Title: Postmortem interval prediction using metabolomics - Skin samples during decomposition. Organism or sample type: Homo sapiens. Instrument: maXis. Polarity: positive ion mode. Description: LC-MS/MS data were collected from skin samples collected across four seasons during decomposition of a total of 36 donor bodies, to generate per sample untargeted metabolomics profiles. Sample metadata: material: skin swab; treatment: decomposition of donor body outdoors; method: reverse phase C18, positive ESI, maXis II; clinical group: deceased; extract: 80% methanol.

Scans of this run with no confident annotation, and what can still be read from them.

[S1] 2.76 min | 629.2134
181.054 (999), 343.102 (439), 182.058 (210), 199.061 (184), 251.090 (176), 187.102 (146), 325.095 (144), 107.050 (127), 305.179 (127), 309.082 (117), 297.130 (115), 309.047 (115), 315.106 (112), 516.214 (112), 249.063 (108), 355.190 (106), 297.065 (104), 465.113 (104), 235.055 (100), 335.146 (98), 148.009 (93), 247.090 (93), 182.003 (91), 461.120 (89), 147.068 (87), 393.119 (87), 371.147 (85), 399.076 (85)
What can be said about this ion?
Likely formula C28H36O16 ([M+H]+, ion C28H37O16+). This scan alone may not settle the call. (p = 0.73).
Peaks:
  465.113 = C25H21O9+ loss of C3H16O7
  399.076 = C13H19O14+
  393.119 = C19H21O9+
  371.147 = C21H23O6+
  355.190 = C22H27O4+
  343.102 = C15H19O9+
  325.095 = C15H17O8+
  315.106 = C14H19O8+
  309.082 = C11H17O10+
  309.047 = C10H13O11+
  297.130 = C22H17O+
  251.090 = C13H15O5+
  249.063 = C9H13O8+
  199.061 = C9H11O5+
  107.050 = C7H7O+

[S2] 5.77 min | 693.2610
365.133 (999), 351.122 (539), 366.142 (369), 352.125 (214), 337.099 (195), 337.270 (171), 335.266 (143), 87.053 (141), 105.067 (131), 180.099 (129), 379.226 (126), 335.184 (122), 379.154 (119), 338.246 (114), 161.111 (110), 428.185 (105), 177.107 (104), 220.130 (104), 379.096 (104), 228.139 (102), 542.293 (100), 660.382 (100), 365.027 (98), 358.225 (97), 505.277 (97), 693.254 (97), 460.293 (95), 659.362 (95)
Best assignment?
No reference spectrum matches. No confident formula.

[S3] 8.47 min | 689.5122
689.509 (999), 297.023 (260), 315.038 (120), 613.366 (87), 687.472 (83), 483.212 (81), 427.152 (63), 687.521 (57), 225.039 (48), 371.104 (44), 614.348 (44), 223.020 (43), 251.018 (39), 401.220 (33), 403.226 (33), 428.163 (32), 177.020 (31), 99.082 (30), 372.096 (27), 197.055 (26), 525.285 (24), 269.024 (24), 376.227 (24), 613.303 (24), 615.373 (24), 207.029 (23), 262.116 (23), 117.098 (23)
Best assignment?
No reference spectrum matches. No confident formula.

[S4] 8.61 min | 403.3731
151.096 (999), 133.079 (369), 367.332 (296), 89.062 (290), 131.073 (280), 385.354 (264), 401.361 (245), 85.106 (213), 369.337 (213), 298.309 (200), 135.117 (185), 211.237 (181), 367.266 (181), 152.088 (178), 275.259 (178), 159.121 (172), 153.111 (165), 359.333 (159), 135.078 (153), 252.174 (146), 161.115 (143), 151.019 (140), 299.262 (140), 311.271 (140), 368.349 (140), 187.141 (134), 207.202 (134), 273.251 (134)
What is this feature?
Tentative composition C24H51O4+. This scan alone may not settle the call. Much of the strong signal is not assigned to this ion.

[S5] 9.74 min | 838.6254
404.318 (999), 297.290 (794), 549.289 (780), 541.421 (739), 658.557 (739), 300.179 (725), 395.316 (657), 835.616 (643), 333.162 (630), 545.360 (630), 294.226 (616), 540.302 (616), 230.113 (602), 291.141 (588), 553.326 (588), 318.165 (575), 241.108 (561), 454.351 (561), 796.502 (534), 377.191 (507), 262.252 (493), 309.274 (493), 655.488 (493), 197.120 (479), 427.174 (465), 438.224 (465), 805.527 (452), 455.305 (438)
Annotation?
Likely the lipid HexCer 40:1;O4 (C46H89NO10, [M+Na]+). Another ion of the same compound would help confirm this. (p = 0.77).
Peaks:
  309.274 = C18H38NaO2+
  294.226 = C14H32NO5+
  241.108 = C12H17O5+
